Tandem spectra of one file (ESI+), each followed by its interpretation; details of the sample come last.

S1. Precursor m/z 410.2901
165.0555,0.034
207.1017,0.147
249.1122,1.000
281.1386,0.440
Formula candidates: C23H40NO5+ (46% of fragment height). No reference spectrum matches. Eluted at 664 s.

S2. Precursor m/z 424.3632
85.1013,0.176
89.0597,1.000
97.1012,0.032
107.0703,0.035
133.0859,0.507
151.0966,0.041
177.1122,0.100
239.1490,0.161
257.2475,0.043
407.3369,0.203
[M+NH4]+ of C22H46O6; probably Laureth-5, CCCCCCCCCCCCOCCOCCOCCOCCOCCO or a near isomer. Likely class: Organooxygen compounds. Eluted at 654 s.
Ranked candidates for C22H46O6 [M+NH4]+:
- Laureth-5, CCCCCCCCCCCCOCCOCCOCCOCCOCCO: 0.82
- none of these: 0.18
Annotated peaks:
- 407.3369 C22H47O6+
- 239.1490 C10H23O6+
- 151.0966 C6H15O4+
- 85.1013 C6H13+

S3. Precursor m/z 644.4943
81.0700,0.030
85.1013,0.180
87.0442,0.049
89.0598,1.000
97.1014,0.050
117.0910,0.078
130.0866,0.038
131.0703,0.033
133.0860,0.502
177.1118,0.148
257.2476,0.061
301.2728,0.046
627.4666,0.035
[M+NH4]+ of C32H66O11; a weak lead is CCCCCCCCCCCCOCCOCCOCCOCCOCCOCCOCCOCCOCCOCCO or something close to it. Likely class: Organooxygen compounds. Eluted at 652 s.
Ranked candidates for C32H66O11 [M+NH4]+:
- CCCCCCCCCCCCOCCOCCOCCOCCOCCOCCOCCOCCOCCOCCO: 0.66
- CC(C)CC(C)CC(CC(C)C)OCCOCCOCCOCCOCCOCCOCCOCCOCCOCCO: 0.03
- none of these: 0.31
Annotated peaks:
- 257.2476 C16H33O2+
- 177.1118 C8H17O4+
- 133.0860 C6H13O3+
- 117.0910 C6H13O2+
- 97.1014 C7H13+
- 89.0598 C4H9O2+
- 87.0442 C4H7O2+
- 85.1013 C6H13+

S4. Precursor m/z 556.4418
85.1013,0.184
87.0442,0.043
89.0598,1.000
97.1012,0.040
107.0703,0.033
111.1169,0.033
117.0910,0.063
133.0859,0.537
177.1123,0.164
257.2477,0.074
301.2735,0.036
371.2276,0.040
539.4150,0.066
[M+NH4]+ of C28H58O9; a weak lead is Octaethylene glycol monododecyl ether, CCCCCCCCCCCCOCCOCCOCCOCCOCCOCCOCCOCCO or something close to it. Likely class: Organooxygen compounds. Eluted at 652 s.
Ranked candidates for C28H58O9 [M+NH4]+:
- Octaethylene glycol monododecyl ether, CCCCCCCCCCCCOCCOCCOCCOCCOCCOCCOCCOCCO: 0.58
- none of these: 0.42
Annotated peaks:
- 539.4150 C28H59O9+
- 371.2276 C16H35O9+
- 257.2477 C16H33O2+
- 177.1123 C8H17O4+
- 133.0859 C6H13O3+
- 117.0910 C6H13O2+
- 97.1012 C7H13+
- 89.0598 C4H9O2+
- 87.0442 C4H7O2+
- 85.1013 C6H13+

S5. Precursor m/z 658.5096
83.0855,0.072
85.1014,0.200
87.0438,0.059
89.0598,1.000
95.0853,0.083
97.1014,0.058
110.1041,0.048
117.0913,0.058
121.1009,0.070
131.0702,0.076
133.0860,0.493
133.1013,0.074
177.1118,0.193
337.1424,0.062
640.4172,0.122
[M+NH4]+ of C33H68O11; a weak lead is C13-Alcohol-10-ethoxylate, CCCCCCCCCCCCCOCCOCCOCCOCCOCCOCCOCCOCCOCCOCCO or something close to it. Likely class: Organooxygen compounds. Eluted at 666 s.
Ranked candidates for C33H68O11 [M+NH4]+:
- C13-Alcohol-10-ethoxylate, CCCCCCCCCCCCCOCCOCCOCCOCCOCCOCCOCCOCCOCCOCCO: 0.41
- CC(C)CCCCCCCCCCOCCOCCOCCOCCOCCOCCOCCOCCOCCOCCO: 0.05
- none of these: 0.54
Annotated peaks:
- 177.1118 C8H17O4+
- 133.1013 C10H13+
- 133.0860 C6H13O3+
- 131.0702 C6H11O3+
- 121.1009 C9H13+
- 117.0913 C6H13O2+
- 97.1014 C7H13+
- 95.0853 C7H11+
- 89.0598 C4H9O2+
- 87.0438 C4H7O2+
- 85.1014 C6H13+
- 83.0855 C6H11+

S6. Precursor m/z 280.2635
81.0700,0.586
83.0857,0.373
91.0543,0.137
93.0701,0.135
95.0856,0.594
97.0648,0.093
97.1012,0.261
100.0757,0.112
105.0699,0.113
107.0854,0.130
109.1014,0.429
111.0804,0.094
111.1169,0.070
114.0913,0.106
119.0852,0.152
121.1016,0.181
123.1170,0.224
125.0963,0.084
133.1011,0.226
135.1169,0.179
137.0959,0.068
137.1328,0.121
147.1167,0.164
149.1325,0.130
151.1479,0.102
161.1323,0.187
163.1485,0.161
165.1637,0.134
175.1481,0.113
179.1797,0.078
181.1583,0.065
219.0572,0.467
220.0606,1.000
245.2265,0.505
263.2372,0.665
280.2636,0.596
Ion formula C18H34NO+; adduct and structure open. Eluted at 658 s.
Annotated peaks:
- 280.2636 precursor
- 263.2372 C18H31O+
- 245.2265 C18H29+
- 181.1583 C12H21O+
- 179.1797 C13H23+
- 165.1637 C12H21+
- 163.1485 C12H19+
- 151.1479 C11H19+
- 149.1325 C11H17+
- 147.1167 C11H15+
- 137.1328 C10H17+
- 137.0959 C9H13O+
- 135.1169 C10H15+
- 133.1011 C10H13+
- 125.0963 C8H13O+
- 123.1170 C9H15+
- 121.1016 C9H13+
- 119.0852 C9H11+
- 114.0913 C6H12NO+
- 111.1169 C8H15+
- 111.0804 C7H11O+
- 109.1014 C8H13+
- 107.0854 C8H11+
- 105.0699 C8H9+
- 100.0757 C5H10NO+
- 97.1012 C7H13+
- 97.0648 C6H9O+
- 95.0856 C7H11+
- 93.0701 C7H9+
- 91.0543 C7H7+
- 83.0857 C6H11+
- 81.0700 C6H9+

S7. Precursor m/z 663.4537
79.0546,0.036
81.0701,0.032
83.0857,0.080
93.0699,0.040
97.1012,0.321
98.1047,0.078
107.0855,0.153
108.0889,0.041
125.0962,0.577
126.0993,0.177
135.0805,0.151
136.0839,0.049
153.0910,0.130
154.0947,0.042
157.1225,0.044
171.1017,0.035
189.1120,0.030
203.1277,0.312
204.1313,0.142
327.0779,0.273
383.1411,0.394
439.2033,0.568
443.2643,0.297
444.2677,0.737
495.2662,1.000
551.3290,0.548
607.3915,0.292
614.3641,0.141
[M+H]+ of C42H63O4P; probably Tris(2,4-di-tert-butylphenyl)phosphate, CC(C)(C)c1ccc(OP(=O)(Oc2ccc(C(C)(C)C)cc2C(C)(C)C)Oc2ccc(C(C)(C)C)cc2C(C)(C)C)c(C(C)(C)C)c1 or a near isomer. Eluted at 653 s.
Ranked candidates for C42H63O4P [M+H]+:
- Tris(2,4-di-tert-butylphenyl)phosphate, CC(C)(C)c1ccc(OP(=O)(Oc2ccc(C(C)(C)C)cc2C(C)(C)C)Oc2ccc(C(C)(C)C)cc2C(C)(C)C)c(C(C)(C)C)c1: 0.50
- tris(3,5-ditert-butylphenyl) phosphate, CC(C)(C)c1cc(OP(=O)(Oc2cc(C(C)(C)C)cc(C(C)(C)C)c2)Oc2cc(C(C)(C)C)cc(C(C)(C)C)c2)cc(C(C)(C)C)c1: 0.07
- tris(2,5-ditert-butylphenyl) phosphate, CC(C)(C)c1ccc(C(C)(C)C)c(OP(=O)(Oc2cc(C(C)(C)C)ccc2C(C)(C)C)Oc2cc(C(C)(C)C)ccc2C(C)(C)C)c1: 0.05
- tris(3,4-ditert-butylphenyl) phosphate, CC(C)(C)c1ccc(OP(=O)(Oc2ccc(C(C)(C)C)c(C(C)(C)C)c2)Oc2ccc(C(C)(C)C)c(C(C)(C)C)c2)cc1C(C)(C)C: 0.05
- tris(2,3-ditert-butylphenyl) phosphate, CC(C)(C)c1cccc(OP(=O)(Oc2cccc(C(C)(C)C)c2C(C)(C)C)Oc2cccc(C(C)(C)C)c2C(C)(C)C)c1C(C)(C)C: 0.03
- none of these: 0.30
Annotated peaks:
- 607.3915 C38H56O4P+
- 551.3290 C34H48O4P+
- 495.2662 C30H40O4P+
- 439.2033 C26H32O4P+
- 383.1411 C22H24O4P+
- 327.0779 C18H16O4P+
- 135.0805 C9H11O+
- 125.0962 C8H13O+
- 107.0855 C8H11+
- 97.1012 C7H13+
- 83.0857 C6H11+

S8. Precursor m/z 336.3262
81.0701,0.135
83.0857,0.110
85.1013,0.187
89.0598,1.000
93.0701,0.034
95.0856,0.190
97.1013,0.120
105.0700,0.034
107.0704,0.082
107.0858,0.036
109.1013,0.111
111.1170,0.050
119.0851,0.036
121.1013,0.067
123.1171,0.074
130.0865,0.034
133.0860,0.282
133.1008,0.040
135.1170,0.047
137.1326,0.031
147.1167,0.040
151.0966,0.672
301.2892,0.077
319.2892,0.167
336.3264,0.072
Ion formula C22H42NO+; adduct and structure open. May be an in-source fragment. Much of the strong signal is not assigned to this ion. Eluted at 658 s.

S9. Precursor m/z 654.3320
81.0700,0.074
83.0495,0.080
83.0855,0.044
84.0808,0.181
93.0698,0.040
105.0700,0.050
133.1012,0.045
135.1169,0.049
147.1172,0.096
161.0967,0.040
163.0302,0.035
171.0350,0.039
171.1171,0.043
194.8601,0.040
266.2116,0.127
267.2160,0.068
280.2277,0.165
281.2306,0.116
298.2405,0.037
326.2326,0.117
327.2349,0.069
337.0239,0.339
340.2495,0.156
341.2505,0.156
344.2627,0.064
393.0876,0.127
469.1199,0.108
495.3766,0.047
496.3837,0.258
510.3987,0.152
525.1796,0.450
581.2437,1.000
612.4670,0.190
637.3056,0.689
Tentative composition C33H54NO8P2+. This scan alone may not settle the call. Eluted at 664 s.
Ranked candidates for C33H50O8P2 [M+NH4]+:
- CC(C)(C)c1ccc(OP2(=O)OCC3(CO2)COP(=O)(Oc2ccc(C(C)(C)C)cc2C(C)(C)C)OC3)c(C(C)(C)C)c1: 0.37
- none of these: 0.63
Annotated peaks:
- 637.3056 C33H51O8P2+
- 581.2437 C29H43O8P2+
- 525.1796 C25H35O8P2+
- 393.0876 C15H23O8P2+
- 340.2495 C19H34NO4+
- 337.0239 C11H15O8P2+
- 326.2326 C18H32NO4+
- 280.2277 C17H30NO2+
- 266.2116 C16H28NO2+
- 171.1171 C13H15+
- 161.0967 C11H13O+
- 147.1172 C11H15+
- 135.1169 C10H15+
- 133.1012 C10H13+
- 105.0700 C8H9+
- 83.0855 C6H11+
- 83.0495 C5H7O+
- 81.0700 C6H9+

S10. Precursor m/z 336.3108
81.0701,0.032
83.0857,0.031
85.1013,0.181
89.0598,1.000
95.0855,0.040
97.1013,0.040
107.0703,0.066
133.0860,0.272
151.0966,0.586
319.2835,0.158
[M+NH4]+ of C18H38O4; probably Triethylene Glycol Monododecyl Ether, CCCCCCCCCCCCOCCOCCOCCO or a near isomer. Likely class: Organooxygen compounds. Eluted at 657 s.
Ranked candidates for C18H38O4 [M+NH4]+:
- Triethylene Glycol Monododecyl Ether, CCCCCCCCCCCCOCCOCCOCCO: 0.72
- 2-[2-[2-(10-methylundecoxy)ethoxy]ethoxy]ethanol, CC(C)CCCCCCCCCOCCOCCOCCO: 0.06
- 2-[2-[2-(3-methylundecoxy)ethoxy]ethoxy]ethanol, CCCCCCCCC(C)CCOCCOCCOCCO: 0.05
- 2-[2-[2-(9-methylundecoxy)ethoxy]ethoxy]ethanol, CCC(C)CCCCCCCCOCCOCCOCCO: 0.04
- 2-[2-[2-(5-methylundecoxy)ethoxy]ethoxy]ethanol, CCCCCCC(C)CCCCOCCOCCOCCO: 0.03
- none of these: 0.10
Annotated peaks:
- 319.2835 C18H39O4+
- 151.0966 C6H15O4+
- 107.0703 C4H11O3+
- 97.1013 C7H13+
- 85.1013 C6H13+

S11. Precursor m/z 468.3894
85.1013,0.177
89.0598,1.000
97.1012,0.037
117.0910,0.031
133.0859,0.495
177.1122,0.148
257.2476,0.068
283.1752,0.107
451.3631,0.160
C24H54NO7+; most likely C24H50O7 as [M+NH4]+. No structure assigned. Likely class: Organooxygen compounds. Eluted at 654 s.
Ranked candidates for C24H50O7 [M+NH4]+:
- Hexaethylene glycol monododecyl ether, CCCCCCCCCCCCOCCOCCOCCOCCOCCOCCO: 0.38
- CCCCCCCCCCC(C)OCCOCCOCCOCCOCCOCCO (in silico): 0.05
- none of these: 0.57
Annotated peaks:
- 451.3631 C24H51O7+
- 283.1752 C12H27O7+
- 257.2476 C16H33O2+
- 85.1013 C6H13+

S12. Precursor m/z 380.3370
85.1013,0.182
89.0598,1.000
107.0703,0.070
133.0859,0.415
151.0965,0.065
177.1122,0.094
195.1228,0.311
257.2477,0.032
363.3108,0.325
[M+NH4]+ of C20H42O5; probably 3,6,9,12-Tetraoxatetracosan-1-ol, CCCCCCCCCCCCOCCOCCOCCOCCO or a near isomer. Likely class: Organooxygen compounds. Eluted at 655 s.
Ranked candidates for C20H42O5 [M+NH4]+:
- 3,6,9,12-Tetraoxatetracosan-1-ol, CCCCCCCCCCCCOCCOCCOCCOCCO: 0.83
- 2-[2-[2-[2-(3-methylundecoxy)ethoxy]ethoxy]ethoxy]ethanol, CCCCCCCCC(C)CCOCCOCCOCCOCCO: 0.06
- none of these: 0.11
Annotated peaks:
- 363.3108 C20H43O5+
- 195.1228 C8H19O5+
- 151.0965 C6H15O4+
- 107.0703 C4H11O3+
- 85.1013 C6H13+

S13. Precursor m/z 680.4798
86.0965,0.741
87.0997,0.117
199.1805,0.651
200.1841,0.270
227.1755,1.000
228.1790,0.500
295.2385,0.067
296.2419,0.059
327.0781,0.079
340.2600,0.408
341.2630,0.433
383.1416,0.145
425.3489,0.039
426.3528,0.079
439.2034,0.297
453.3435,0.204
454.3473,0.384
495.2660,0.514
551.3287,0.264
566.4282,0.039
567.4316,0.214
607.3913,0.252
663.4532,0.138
Tentative composition C42H67NO4P+. Eluted at 660 s.

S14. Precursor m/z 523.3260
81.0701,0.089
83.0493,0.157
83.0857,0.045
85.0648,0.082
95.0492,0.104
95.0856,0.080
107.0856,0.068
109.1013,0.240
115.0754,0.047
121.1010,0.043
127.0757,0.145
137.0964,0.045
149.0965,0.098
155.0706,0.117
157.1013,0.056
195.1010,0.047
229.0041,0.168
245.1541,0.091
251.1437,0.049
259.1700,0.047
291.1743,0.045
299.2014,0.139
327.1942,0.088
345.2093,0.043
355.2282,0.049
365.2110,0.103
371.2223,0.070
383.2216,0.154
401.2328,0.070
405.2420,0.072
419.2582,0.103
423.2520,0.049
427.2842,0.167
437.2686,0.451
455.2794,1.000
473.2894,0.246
C29H47O8+; most likely C29H46O8 as [M+H]+. No structure assigned. Eluted at 667 s.
Annotated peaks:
- 473.2894 C28H41O6+
- 455.2794 C28H39O5+
- 437.2686 C28H37O4+
- 427.2842 C27H39O4+
- 423.2520 C27H35O4+
- 419.2582 C28H35O3+
- 405.2420 C27H33O3+
- 299.2014 C20H27O2+
- 259.1700 C17H23O2+
- 251.1437 C18H19O+
- 245.1541 C16H21O2+
- 195.1010 C11H15O3+
- 157.1013 C12H13+
- 155.0706 C8H11O3+
- 149.0965 C10H13O+
- 137.0964 C9H13O+
- 127.0757 C7H11O2+
- 121.1010 C9H13+
- 115.0754 C6H11O2+
- 109.1013 C8H13+
- 107.0856 C8H11+
- 95.0856 C7H11+
- 95.0492 C6H7O+
- 85.0648 C5H9O+
- 83.0857 C6H11+
- 83.0493 C5H7O+
- 81.0701 C6H9+

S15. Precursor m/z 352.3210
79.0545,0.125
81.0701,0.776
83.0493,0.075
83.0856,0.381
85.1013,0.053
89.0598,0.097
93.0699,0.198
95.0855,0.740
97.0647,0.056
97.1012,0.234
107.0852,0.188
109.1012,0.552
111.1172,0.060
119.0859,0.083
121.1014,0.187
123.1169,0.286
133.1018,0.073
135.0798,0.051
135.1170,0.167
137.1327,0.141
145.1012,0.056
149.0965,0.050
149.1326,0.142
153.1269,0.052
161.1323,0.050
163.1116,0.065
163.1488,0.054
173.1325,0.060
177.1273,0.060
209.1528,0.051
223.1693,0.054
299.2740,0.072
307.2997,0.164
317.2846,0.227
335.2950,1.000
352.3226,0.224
A weak lead: FA 22:3, C22H38O2, [M+NH4]+. Eluted at 665 s.
Annotated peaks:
- 352.3226 precursor
- 335.2950 C22H39O2+
- 317.2846 C22H37O+
- 307.2997 C21H39O+
- 299.2740 C22H35+
- 223.1693 C14H23O2+
- 209.1528 C13H21O2+
- 177.1273 C12H17O+
- 173.1325 C13H17+
- 163.1488 C12H19+
- 163.1116 C11H15O+
- 161.1323 C12H17+
- 153.1269 C10H17O+
- 149.1326 C11H17+
- 149.0965 C10H13O+
- 145.1012 C11H13+
- 137.1327 C10H17+
- 135.1170 C10H15+
- 135.0798 C9H11O+
- 133.1018 C10H13+
- 123.1169 C9H15+
- 121.1014 C9H13+
- 119.0859 C9H11+
- 111.1172 C8H15+
- 109.1012 C8H13+
- 107.0852 C8H11+
- 97.1012 C7H13+
- 97.0647 C6H9O+
- 95.0855 C7H11+
- 93.0699 C7H9+
- 85.1013 C6H13+
- 83.0856 C6H11+
- 83.0493 C5H7O+
- 81.0701 C6H9+
- 79.0545 C6H7+

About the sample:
Source given for the study: environmental samples
Instrument: Q Exactive
Material: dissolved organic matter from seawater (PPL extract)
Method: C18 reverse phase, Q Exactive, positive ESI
Extract: solid phase extraction (PPL), methanol
Dataset: Lab ETNP 2017 and 2018
Keywords: DOM, marine metabolomes
Repository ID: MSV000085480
